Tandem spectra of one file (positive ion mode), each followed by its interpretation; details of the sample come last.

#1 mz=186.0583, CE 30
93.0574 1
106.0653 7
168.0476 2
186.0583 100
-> Tentative composition C8H12NO2S+. This spectrum alone may not be enough to confirm it. Eluted at 6.0 min.
Fragment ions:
- 186.0583 C8H12NO2S+ precursor
- 168.0476 C8H10NOS+ loss of H2O
- 106.0653 C7H8N+ loss of CH4O2S
- 93.0574 C6H7N+•

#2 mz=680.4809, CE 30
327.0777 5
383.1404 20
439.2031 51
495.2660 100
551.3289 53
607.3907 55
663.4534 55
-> [M+NH4]+ of C42H63O4P, probably Tris(2,4-di-tert-butylphenyl)phosphate, CC(C)(C)c1ccc(OP(=O)(Oc2ccc(C(C)(C)C)cc2C(C)(C)C)Oc2ccc(C(C)(C)C)cc2C(C)(C)C)c(C(C)(C)C)c1. Likely class: Organic phosphoric acids and derivatives. Eluted at 5.9 min.
Candidates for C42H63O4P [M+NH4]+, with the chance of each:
- Tris(2,4-di-tert-butylphenyl)phosphate, CC(C)(C)c1ccc(OP(=O)(Oc2ccc(C(C)(C)C)cc2C(C)(C)C)Oc2ccc(C(C)(C)C)cc2C(C)(C)C)c(C(C)(C)C)c1, p=71%
- tris(3,5-ditert-butylphenyl) phosphate, CC(C)(C)c1cc(OP(=O)(Oc2cc(C(C)(C)C)cc(C(C)(C)C)c2)Oc2cc(C(C)(C)C)cc(C(C)(C)C)c2)cc(C(C)(C)C)c1, p=4%
- something else, p=25%
Fragment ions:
- 663.4534 C42H64O4P+ loss of NH3
- 607.3907 C38H56O4P+ loss of C4H11N
- 551.3289 C34H48O4P+
- 495.2660 C30H40O4P+
- 439.2031 C26H32O4P+
- 383.1404 C22H24O4P+
- 327.0777 C18H16O4P+

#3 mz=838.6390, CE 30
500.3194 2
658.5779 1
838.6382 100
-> C46H89NNaO10+; most likely C46H89NO10 as [M+Na]+. No structure assigned. A better scan would help confirm this. Eluted at 6.1 min.
Fragment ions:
- 838.6382 C46H89NNaO10+ precursor
- 500.3194 C24H47NNaO8+

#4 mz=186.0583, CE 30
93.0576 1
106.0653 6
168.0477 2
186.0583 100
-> Tentative composition C8H12NO2S+. This spectrum alone may not be enough to confirm it. Eluted at 6.1 min.
Fragment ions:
- 186.0583 C8H12NO2S+ precursor
- 168.0477 C8H10NOS+ loss of H2O
- 106.0653 C7H8N+ loss of CH4O2S
- 93.0576 C6H7N+•

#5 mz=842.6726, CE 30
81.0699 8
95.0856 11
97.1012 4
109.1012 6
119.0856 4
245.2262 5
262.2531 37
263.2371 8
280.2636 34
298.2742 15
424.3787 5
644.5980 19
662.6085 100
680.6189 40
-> Probably HexCer 42:2;O4, C48H91NO10, as [M+H]+. Eluted at 6.1 min.
Fragment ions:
- 680.6189 C42H82NO5+
- 662.6085 C42H80NO4+
- 644.5980 C42H78NO3+
- 424.3787 C26H50NO3+
- 298.2742 C18H36NO2+
- 280.2636 C18H34NO+
- 263.2371 C18H31O+
- 262.2531 C18H32N+
- 245.2262 C18H29+
- 119.0856 C9H11+
- 109.1012 C8H13+
- 97.1012 C7H13+
- 95.0856 C7H11+
- 81.0699 C6H9+

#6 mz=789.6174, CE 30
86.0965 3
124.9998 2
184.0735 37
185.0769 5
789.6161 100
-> Probably PC 36:1, C44H86NO8P, as [M+H]+. The selected precursor is its M+1 isotope peak. Eluted at 6.0 min.

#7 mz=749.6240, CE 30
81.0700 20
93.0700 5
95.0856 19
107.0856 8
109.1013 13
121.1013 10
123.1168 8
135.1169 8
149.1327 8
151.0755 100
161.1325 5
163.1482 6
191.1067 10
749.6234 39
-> Tentative composition C53H81O2+. Likely class: Prenol lipids. Eluted at 6.0 min.
Candidates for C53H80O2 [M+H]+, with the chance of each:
- Plastoquinone, CC(C)=CCCC(C)=CCCC(C)=CCCC(C)=CCCC(C)=CCCC(C)=CCCC(C)=CCCC(C)=CCCC(C)=CCC1=CC(=O)C(C)=C(C)C1=O, p=23%
- CC(C)=CCCC(C)=CCCC(C)=CCCC(C)=CCCC(C)=CCCC=C(C)CCC(C)=CCCC(C)=CCCC(C)=CCC1=CC(=O)C(C)=C(C)C1=O, p=4%
- something else, p=73%
Fragment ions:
- 749.6234 C53H81O2+ precursor
- 191.1067 C12H15O2+
- 163.1482 C12H19+
- 161.1325 C12H17+
- 151.0755 C9H11O2+
- 149.1327 C11H17+
- 135.1169 C10H15+
- 123.1168 C9H15+
- 109.1013 C8H13+
- 107.0856 C8H11+
- 95.0856 C7H11+
- 93.0700 C7H9+
- 81.0700 C6H9+

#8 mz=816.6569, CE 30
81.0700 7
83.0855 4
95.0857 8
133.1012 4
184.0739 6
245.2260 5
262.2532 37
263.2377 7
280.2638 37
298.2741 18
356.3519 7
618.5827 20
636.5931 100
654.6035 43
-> A weak lead: HexCer 40:1;O4, C46H89NO10, [M+H]+. Eluted at 6.1 min.
Fragment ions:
- 654.6035 C40H80NO5+
- 636.5931 C40H78NO4+
- 618.5827 C40H76NO3+
- 356.3519 C22H46NO2+
- 298.2741 C18H36NO2+
- 280.2638 C18H34NO+
- 263.2377 C18H31O+
- 262.2532 C18H32N+
- 245.2260 C18H29+
- 133.1012 C10H13+
- 95.0857 C7H11+
- 83.0855 C6H11+
- 81.0700 C6H9+

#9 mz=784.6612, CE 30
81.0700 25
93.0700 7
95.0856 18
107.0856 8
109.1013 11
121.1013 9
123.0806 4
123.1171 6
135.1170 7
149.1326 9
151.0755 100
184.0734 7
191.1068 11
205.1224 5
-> Tentative composition C53H86NO3+. Eluted at 6.1 min.
Fragment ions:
- 205.1224 C13H17O2+
- 191.1068 C12H15O2+
- 151.0755 C9H11O2+
- 149.1326 C11H17+
- 135.1170 C10H15+
- 123.1171 C9H15+
- 123.0806 C8H11O+
- 109.1013 C8H13+
- 107.0856 C8H11+
- 95.0856 C7H11+
- 93.0700 C7H9+
- 81.0700 C6H9+

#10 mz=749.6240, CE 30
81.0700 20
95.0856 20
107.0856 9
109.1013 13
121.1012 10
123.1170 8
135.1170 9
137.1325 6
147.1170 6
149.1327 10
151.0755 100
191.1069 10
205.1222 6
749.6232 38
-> Tentative composition C53H81O2+. Likely class: Prenol lipids. Eluted at 6.0 min.
Candidates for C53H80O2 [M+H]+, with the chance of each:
- Plastoquinone, CC(C)=CCCC(C)=CCCC(C)=CCCC(C)=CCCC(C)=CCCC(C)=CCCC(C)=CCCC(C)=CCCC(C)=CCC1=CC(=O)C(C)=C(C)C1=O, p=23%
- CC(C)=CCCC(C)=CCCC(C)=CCCC(C)=CCCC(C)=CCCC=C(C)CCC(C)=CCCC(C)=CCCC(C)=CCC1=CC(=O)C(C)=C(C)C1=O, p=4%
- something else, p=73%
Fragment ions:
- 749.6232 C53H81O2+ precursor
- 205.1222 C13H17O2+
- 191.1069 C12H15O2+
- 151.0755 C9H11O2+
- 149.1327 C11H17+
- 147.1170 C11H15+
- 137.1325 C10H17+
- 135.1170 C10H15+
- 123.1170 C9H15+
- 109.1013 C8H13+
- 107.0856 C8H11+
- 95.0856 C7H11+
- 81.0700 C6H9+

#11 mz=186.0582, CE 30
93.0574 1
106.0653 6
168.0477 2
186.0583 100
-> Tentative composition C8H12NO2S+. This spectrum alone may not be enough to confirm it. Eluted at 6.2 min.
Fragment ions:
- 186.0583 C8H12NO2S+ precursor
- 168.0477 C8H10NOS+ loss of H2O
- 106.0653 C7H8N+ loss of CH4O2S
- 93.0574 C6H7N+•

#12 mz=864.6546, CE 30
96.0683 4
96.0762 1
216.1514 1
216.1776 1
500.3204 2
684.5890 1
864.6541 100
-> Composition C48H91NNaO10+; not identified further. Eluted at 6.1 min.

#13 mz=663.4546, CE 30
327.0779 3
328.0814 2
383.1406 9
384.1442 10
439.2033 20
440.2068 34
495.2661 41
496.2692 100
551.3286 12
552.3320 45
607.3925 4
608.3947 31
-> [M+H]+ of C42H63O4P, probably Tris(2,4-di-tert-butylphenyl)phosphate, CC(C)(C)c1ccc(OP(=O)(Oc2ccc(C(C)(C)C)cc2C(C)(C)C)Oc2ccc(C(C)(C)C)cc2C(C)(C)C)c(C(C)(C)C)c1. Eluted at 5.9 min.

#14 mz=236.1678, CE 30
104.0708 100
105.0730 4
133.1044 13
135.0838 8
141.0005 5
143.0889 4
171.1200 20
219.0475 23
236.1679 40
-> Tentative formulas, best first: C11H26NO2S+ (71% of fragment height). If C11H26NO2S+: assigned ions: 171.1200 C10H19S+, 135.0838 C6H15OS+, 133.1044 C7H17S+, 104.0708 C4H10NO2+. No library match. Eluted at 6.0 min.

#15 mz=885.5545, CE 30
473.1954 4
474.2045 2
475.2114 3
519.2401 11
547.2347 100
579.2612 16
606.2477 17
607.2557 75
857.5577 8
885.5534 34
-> [M+H]+ of C55H72N4O6; a weak lead is Pheophytin-b, C=Cc1c(C)c2cc3nc(c4c5[nH]c(cc6nc(cc1[nH]2)C(C=O)=C6CC)c(C)c5C(=O)C4C(=O)OC)C(CCC(=O)OCC=C(C)CCCC(C)CCCC(C)CCCC(C)C)C3C or something close to it. Likely class: Tetrapyrroles and derivatives. Eluted at 6.2 min.
Candidates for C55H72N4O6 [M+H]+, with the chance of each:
- Pheophytin-b, C=Cc1c(C)c2cc3nc(c4c5[nH]c(cc6nc(cc1[nH]2)C(C=O)=C6CC)c(C)c5C(=O)C4C(=O)OC)C(CCC(=O)OCC=C(C)CCCC(C)CCCC(C)CCCC(C)C)C3C, p=67%
- something else, p=33%
Fragment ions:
- 885.5534 C55H73N4O6+ precursor
- 857.5577 C54H73N4O5+ loss of CO
- 607.2557 C35H35N4O6+
- 606.2477 C35H34N4O6+•
- 579.2612 C34H35N4O5+
- 547.2347 C33H31N4O4+
- 519.2401 C32H31N4O3+

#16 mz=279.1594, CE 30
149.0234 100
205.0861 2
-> [M+H]+ of C16H22O4; a weak lead is Dibutyl phthalate, CCCCOC(=O)c1ccccc1C(=O)OCCCC or something close to it. Likely class: Benzene and substituted derivatives. Eluted at 6.0 min.
Candidates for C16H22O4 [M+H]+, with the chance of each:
- Dibutyl phthalate, CCCCOC(=O)c1ccccc1C(=O)OCCCC, p=44%
- Diisobutyl phthalate, CC(C)COC(=O)c1ccccc1C(=O)OCC(C)C, p=5%
- Octyl hydrogen phthalate, CCCCCCCCOC(=O)c1ccccc1C(=O)O, p=4%
- something else, p=47%
Fragment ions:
- 149.0234 C8H5O3+

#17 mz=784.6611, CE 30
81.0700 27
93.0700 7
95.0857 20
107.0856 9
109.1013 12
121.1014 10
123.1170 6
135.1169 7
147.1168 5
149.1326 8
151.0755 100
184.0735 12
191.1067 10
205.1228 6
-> Tentative composition C53H86NO3+. Eluted at 6.0 min.
Fragment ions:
- 205.1228 C13H17O2+
- 191.1067 C12H15O2+
- 151.0755 C9H11O2+
- 149.1326 C11H17+
- 147.1168 C11H15+
- 135.1169 C10H15+
- 123.1170 C9H15+
- 109.1013 C8H13+
- 107.0856 C8H11+
- 95.0857 C7H11+
- 93.0700 C7H9+
- 81.0700 C6H9+

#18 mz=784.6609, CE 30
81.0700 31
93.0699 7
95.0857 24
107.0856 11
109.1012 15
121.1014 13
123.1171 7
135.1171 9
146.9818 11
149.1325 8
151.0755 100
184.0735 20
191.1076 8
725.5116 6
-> Tentative composition C53H86NO3+. Eluted at 6.0 min.
Fragment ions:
- 191.1076 C12H15O2+
- 151.0755 C9H11O2+
- 149.1325 C11H17+
- 135.1171 C10H15+
- 123.1171 C9H15+
- 109.1012 C8H13+
- 107.0856 C8H11+
- 95.0857 C7H11+
- 93.0699 C7H9+
- 81.0700 C6H9+

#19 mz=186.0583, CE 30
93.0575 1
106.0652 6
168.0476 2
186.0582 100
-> Tentative composition C8H12NO2S+. This spectrum alone may not be enough to confirm it. Eluted at 6.0 min.
Fragment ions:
- 186.0582 C8H12NO2S+ precursor
- 168.0476 C8H10NOS+ loss of H2O
- 106.0652 C7H8N+ loss of CH4O2S
- 93.0575 C6H7N+•

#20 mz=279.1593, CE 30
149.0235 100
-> [M+H]+ of C16H22O4; a weak lead is Dibutyl phthalate, CCCCOC(=O)c1ccccc1C(=O)OCCCC or something close to it. Likely class: Benzene and substituted derivatives. Eluted at 6.0 min.
Candidates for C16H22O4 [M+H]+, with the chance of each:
- Dibutyl phthalate, CCCCOC(=O)c1ccccc1C(=O)OCCCC, p=44%
- Diisobutyl phthalate, CC(C)COC(=O)c1ccccc1C(=O)OCC(C)C, p=6%
- Octyl hydrogen phthalate, CCCCCCCCOC(=O)c1ccccc1C(=O)O, p=5%
- something else, p=45%
Fragment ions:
- 149.0235 C8H5O3+

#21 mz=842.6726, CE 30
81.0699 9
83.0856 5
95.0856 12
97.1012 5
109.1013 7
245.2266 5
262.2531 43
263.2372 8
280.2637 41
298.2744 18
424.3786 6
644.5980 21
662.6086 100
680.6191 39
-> Probably HexCer 42:2;O4, C48H91NO10, as [M+H]+. Eluted at 6.1 min.
Fragment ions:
- 680.6191 C42H82NO5+
- 662.6086 C42H80NO4+
- 644.5980 C42H78NO3+
- 424.3786 C26H50NO3+
- 298.2744 C18H36NO2+
- 280.2637 C18H34NO+
- 263.2372 C18H31O+
- 262.2531 C18H32N+
- 245.2266 C18H29+
- 109.1013 C8H13+
- 97.1012 C7H13+
- 95.0856 C7H11+
- 83.0856 C6H11+
- 81.0699 C6H9+

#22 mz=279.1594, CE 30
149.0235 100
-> [M+H]+ of C16H22O4; a weak lead is Dibutyl phthalate, CCCCOC(=O)c1ccccc1C(=O)OCCCC or something close to it. Likely class: Benzene and substituted derivatives. Eluted at 5.9 min.
Candidates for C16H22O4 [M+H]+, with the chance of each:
- Dibutyl phthalate, CCCCOC(=O)c1ccccc1C(=O)OCCCC, p=44%
- Diisobutyl phthalate, CC(C)COC(=O)c1ccccc1C(=O)OCC(C)C, p=7%
- Octyl hydrogen phthalate, CCCCCCCCOC(=O)c1ccccc1C(=O)O, p=5%
- something else, p=44%
Fragment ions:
- 149.0235 C8H5O3+

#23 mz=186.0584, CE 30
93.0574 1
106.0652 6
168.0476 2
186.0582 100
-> Tentative composition C8H12NO2S+. This spectrum alone may not be enough to confirm it. Eluted at 6.1 min.
Fragment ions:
- 186.0582 C8H12NO2S+ precursor
- 168.0476 C8H10NOS+ loss of H2O
- 106.0652 C7H8N+ loss of CH4O2S
- 93.0574 C6H7N+•

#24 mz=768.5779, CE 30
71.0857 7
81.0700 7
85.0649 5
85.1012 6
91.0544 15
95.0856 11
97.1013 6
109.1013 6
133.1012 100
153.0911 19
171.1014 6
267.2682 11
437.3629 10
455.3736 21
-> C47H78NO7+; most likely C47H74O7 as [M+NH4]+. No structure assigned. Eluted at 6.0 min.
Candidates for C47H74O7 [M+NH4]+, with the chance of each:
- CCCCCCCCCCCCCCCCCC(=O)OCC(O)C1OC(c2ccc(CCC)cc2)OC2C(CCC)OC(c3ccc(CCC)cc3)OC12 (in silico), p=8%
- CCCCCCCCCCCCCCCCCC(=O)OC(CO)C1OC(c2ccc(CCC)cc2)OC2C(CCC)OC(c3ccc(CCC)cc3)OC12 (in silico), p=5%
- something else, p=87%
Fragment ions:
- 455.3736 C27H51O5+
- 437.3629 C27H49O4+
- 267.2682 C18H35O+
- 171.1014 C9H15O3+
- 153.0911 C9H13O2+
- 133.1012 C10H13+
- 109.1013 C8H13+
- 97.1013 C7H13+
- 95.0856 C7H11+
- 91.0544 C7H7+
- 85.1012 C6H13+
- 85.0649 C5H9O+
- 81.0700 C6H9+
- 71.0857 C5H11+

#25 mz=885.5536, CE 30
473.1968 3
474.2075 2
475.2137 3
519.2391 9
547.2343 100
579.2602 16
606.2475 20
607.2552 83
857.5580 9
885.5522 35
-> [M+H]+ of C55H72N4O6; a weak lead is Pheophytin-b, C=Cc1c(C)c2cc3nc(c4c5[nH]c(cc6nc(cc1[nH]2)C(C=O)=C6CC)c(C)c5C(=O)C4C(=O)OC)C(CCC(=O)OCC=C(C)CCCC(C)CCCC(C)CCCC(C)C)C3C or something close to it. Likely class: Tetrapyrroles and derivatives. Eluted at 6.1 min.
Candidates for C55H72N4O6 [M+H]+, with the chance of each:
- Pheophytin-b, C=Cc1c(C)c2cc3nc(c4c5[nH]c(cc6nc(cc1[nH]2)C(C=O)=C6CC)c(C)c5C(=O)C4C(=O)OC)C(CCC(=O)OCC=C(C)CCCC(C)CCCC(C)CCCC(C)C)C3C, p=67%
- something else, p=33%
Fragment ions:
- 885.5522 C55H73N4O6+ precursor
- 857.5580 C54H73N4O5+ loss of CO
- 607.2552 C35H35N4O6+
- 606.2475 C35H34N4O6+•
- 579.2602 C34H35N4O5+
- 547.2343 C33H31N4O4+
- 519.2391 C32H31N4O3+

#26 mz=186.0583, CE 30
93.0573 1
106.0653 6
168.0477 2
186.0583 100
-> Tentative composition C8H12NO2S+. This spectrum alone may not be enough to confirm it. Eluted at 5.9 min.
Fragment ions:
- 186.0583 C8H12NO2S+ precursor
- 168.0477 C8H10NOS+ loss of H2O
- 106.0653 C7H8N+ loss of CH4O2S
- 93.0573 C6H7N+•

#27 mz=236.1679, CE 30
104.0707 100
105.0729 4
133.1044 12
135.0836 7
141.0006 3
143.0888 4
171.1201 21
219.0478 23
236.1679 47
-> Tentative formulas, best first: C11H26NO2S+ (78% of fragment height). If C11H26NO2S+: fragment formulas: 171.1201 C10H19S+, 143.0888 C8H15S+, 135.0836 C6H15OS+, 133.1044 C7H17S+, 104.0707 C4H10NO2+. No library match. Eluted at 6.1 min.

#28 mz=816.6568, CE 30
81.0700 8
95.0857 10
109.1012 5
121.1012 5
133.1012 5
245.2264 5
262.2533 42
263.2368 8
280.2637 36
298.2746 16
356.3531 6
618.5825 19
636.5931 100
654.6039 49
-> A weak lead: HexCer 40:1;O4, C46H89NO10, [M+H]+. Eluted at 6.1 min.
Fragment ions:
- 654.6039 C40H80NO5+
- 636.5931 C40H78NO4+
- 618.5825 C40H76NO3+
- 356.3531 C22H46NO2+
- 298.2746 C18H36NO2+
- 280.2637 C18H34NO+
- 263.2368 C18H31O+
- 262.2533 C18H32N+
- 245.2264 C18H29+
- 133.1012 C10H13+
- 109.1012 C8H13+
- 95.0857 C7H11+
- 81.0700 C6H9+

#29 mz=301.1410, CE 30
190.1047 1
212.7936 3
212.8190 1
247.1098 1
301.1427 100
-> Composition C16H22NaO4+; not identified further. Another ion of the same compound would help confirm this. Eluted at 5.9 min.

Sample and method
Organism: Arabidopsis thaliana
MS platform: Thermo Q Exactive HF hybrid Orbitrap
Sample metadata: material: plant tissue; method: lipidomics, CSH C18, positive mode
Data set: Arabidopsis Nit1 knockout metabolomics
